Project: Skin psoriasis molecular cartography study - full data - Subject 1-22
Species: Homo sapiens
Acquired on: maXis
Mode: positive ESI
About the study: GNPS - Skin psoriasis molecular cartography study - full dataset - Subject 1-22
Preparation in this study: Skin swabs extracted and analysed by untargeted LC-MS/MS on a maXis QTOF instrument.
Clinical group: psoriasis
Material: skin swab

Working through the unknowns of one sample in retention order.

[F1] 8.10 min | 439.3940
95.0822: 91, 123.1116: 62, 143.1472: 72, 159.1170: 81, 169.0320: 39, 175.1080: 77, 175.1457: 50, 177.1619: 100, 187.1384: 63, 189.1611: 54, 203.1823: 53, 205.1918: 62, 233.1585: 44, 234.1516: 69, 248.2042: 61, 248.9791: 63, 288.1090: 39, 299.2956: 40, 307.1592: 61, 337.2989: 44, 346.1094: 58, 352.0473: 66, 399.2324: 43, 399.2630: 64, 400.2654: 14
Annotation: Best ion formula, uncertain: C31H51O+. Much of the strong signal is not assigned to this ion.

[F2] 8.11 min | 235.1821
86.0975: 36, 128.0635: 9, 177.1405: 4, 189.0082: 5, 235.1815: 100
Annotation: C14H23N2O+; most likely C14H22N2O as [M+H]+. No structure assigned. A better scan would help confirm this.
Peak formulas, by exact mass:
  235.1815: C14H23N2O+ precursor
  86.0975: C5H12N+

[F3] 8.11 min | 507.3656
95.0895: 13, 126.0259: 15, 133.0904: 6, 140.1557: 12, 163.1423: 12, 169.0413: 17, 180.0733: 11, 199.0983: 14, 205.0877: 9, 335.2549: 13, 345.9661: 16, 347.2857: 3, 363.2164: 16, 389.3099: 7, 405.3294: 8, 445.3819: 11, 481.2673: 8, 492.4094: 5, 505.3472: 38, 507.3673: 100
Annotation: Best ion formula, uncertain: C28H52NaO6+.

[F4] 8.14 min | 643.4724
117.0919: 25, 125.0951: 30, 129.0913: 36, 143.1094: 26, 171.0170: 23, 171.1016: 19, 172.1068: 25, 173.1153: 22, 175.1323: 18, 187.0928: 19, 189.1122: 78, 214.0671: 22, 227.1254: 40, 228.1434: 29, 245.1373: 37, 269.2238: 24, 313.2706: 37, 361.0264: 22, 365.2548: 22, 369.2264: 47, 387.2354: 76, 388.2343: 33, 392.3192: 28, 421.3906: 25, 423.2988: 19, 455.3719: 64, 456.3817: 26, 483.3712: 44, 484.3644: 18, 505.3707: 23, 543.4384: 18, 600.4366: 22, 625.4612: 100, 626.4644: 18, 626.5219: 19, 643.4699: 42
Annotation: The ion is C36H67O9+. A better scan would help confirm this.

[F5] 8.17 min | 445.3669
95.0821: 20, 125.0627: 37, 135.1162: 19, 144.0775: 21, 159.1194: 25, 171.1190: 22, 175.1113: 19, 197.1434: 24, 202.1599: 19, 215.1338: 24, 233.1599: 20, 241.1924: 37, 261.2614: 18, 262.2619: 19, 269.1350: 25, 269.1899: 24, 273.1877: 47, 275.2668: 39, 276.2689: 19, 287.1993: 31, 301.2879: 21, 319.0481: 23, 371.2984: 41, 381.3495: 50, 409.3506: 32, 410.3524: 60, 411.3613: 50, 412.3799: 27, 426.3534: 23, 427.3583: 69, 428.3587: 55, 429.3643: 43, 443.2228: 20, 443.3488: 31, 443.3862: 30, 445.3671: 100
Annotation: Best ion formula, uncertain: C29H49O3+. Much of the strong signal is not assigned to this ion.

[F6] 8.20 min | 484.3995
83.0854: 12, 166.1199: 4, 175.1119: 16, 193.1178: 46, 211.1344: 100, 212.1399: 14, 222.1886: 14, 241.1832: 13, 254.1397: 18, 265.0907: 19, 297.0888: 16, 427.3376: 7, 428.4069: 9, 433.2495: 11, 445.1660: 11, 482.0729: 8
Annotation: Best ion formula, uncertain: C28H54NO5+.
Peak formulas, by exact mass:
  428.4069: C26H54NO3+ loss of C2O2
  254.1397: C13H20NO4+
  241.1832: C17H23N+•
  211.1344: C15H17N+•
  175.1119: C12H15O+
  83.0854: C6H11+

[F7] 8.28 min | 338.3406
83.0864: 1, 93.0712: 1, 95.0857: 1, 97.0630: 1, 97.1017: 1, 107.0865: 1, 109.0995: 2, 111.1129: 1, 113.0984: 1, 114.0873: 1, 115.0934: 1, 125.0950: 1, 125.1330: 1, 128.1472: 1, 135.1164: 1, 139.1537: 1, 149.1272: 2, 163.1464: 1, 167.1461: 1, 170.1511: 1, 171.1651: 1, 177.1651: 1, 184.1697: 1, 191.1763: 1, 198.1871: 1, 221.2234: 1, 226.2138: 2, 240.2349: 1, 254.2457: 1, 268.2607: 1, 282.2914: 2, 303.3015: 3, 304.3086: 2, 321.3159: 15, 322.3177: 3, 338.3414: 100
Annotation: The ion is C22H44NO+. A better scan would help confirm this.
Peak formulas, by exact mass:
  338.3414: C22H44NO+ precursor
  321.3159: C22H41O+ loss of NH3
  254.2457: C16H32NO+ loss of C6H12
  184.1697: C11H22NO+
  135.1164: C10H15+
  125.1330: C9H17+
  125.0950: C8H13O+
  107.0865: C8H11+
  97.1017: C7H13+
  95.0857: C7H11+
  83.0864: C6H11+

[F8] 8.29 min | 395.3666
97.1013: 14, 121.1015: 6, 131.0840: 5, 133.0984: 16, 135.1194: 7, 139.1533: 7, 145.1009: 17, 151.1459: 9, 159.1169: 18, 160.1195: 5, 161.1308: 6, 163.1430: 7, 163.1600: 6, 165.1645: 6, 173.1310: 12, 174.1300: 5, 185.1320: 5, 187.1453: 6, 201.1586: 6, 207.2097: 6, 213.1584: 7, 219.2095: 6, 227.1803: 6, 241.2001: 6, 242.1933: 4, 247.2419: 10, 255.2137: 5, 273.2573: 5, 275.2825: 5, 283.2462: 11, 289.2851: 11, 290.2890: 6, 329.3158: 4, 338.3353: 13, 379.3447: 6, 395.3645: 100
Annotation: Best ion formula, uncertain: C29H47+.

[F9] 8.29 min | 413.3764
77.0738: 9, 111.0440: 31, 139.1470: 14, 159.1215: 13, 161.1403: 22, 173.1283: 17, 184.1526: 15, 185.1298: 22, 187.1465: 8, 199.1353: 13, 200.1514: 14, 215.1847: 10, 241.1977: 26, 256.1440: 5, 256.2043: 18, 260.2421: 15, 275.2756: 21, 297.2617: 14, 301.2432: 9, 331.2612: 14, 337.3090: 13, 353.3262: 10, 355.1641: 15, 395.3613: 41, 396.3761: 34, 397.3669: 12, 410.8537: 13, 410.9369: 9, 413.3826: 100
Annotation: Small ions: 161.1403 C6H17N4O+, 139.1470 C10H19+. No confident formula. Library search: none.

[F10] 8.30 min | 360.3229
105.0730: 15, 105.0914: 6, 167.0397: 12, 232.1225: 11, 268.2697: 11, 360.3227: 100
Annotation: The ion is C22H43NNaO+. Another ion of the same compound would help confirm this.

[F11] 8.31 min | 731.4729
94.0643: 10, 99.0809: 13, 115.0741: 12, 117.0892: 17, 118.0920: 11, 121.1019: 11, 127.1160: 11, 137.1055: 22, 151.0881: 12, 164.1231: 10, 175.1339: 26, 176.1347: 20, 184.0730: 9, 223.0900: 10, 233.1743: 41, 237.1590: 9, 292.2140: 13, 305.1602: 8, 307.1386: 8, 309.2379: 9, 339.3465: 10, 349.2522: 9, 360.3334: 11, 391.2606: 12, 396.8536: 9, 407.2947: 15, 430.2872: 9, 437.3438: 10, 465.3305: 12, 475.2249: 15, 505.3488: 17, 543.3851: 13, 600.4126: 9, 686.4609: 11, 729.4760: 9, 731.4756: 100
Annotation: Small ions: 121.1019 C9H13+, 99.0809 C6H11O+. No confident formula. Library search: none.

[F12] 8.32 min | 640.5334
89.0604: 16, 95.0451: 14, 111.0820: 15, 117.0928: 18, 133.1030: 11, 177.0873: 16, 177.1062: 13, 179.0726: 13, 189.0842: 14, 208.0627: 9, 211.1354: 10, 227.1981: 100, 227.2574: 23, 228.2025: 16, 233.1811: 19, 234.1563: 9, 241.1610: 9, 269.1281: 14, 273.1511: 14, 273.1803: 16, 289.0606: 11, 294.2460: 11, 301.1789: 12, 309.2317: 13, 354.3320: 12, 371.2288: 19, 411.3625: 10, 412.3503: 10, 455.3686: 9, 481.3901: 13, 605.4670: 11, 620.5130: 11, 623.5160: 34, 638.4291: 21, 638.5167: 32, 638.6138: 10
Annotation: Best ion formula, uncertain: C34H74NO9+. A better scan would help confirm this. Much of the strong signal is not assigned to this ion.

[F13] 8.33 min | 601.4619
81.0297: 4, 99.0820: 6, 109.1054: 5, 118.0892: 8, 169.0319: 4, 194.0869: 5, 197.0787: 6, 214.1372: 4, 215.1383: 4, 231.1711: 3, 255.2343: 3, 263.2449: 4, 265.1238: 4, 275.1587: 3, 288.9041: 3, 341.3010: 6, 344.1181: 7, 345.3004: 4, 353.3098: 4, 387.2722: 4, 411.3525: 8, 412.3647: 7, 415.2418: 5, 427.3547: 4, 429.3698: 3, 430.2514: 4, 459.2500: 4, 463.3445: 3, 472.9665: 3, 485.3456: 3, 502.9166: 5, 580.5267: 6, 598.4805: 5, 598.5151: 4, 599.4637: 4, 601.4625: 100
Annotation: Best ion formula, uncertain: C32H66NaO8+. Another ion of the same compound would help confirm this.

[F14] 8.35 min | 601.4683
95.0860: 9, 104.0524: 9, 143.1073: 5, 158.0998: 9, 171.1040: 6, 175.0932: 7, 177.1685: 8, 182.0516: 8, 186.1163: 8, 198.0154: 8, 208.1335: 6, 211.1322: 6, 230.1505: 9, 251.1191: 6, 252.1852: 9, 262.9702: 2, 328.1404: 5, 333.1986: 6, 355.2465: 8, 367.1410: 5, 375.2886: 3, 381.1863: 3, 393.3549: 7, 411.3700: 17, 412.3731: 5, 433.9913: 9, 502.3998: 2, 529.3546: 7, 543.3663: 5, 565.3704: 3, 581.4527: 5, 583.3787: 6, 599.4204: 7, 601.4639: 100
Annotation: Small ions: 143.1073 C8H15O2+, 95.0860 C7H11+. No confident formula. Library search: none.

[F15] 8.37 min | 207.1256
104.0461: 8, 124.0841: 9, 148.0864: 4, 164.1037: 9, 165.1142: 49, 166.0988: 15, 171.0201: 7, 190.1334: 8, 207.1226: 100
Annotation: The ion is C10H15N4O+. A better scan would help confirm this.

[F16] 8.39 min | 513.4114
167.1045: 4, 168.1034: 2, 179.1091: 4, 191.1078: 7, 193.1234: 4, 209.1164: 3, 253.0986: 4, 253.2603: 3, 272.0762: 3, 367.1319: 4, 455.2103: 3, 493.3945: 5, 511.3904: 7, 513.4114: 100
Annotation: Best ion formula, uncertain: C28H58NaO6+. Another ion of the same compound would help confirm this.
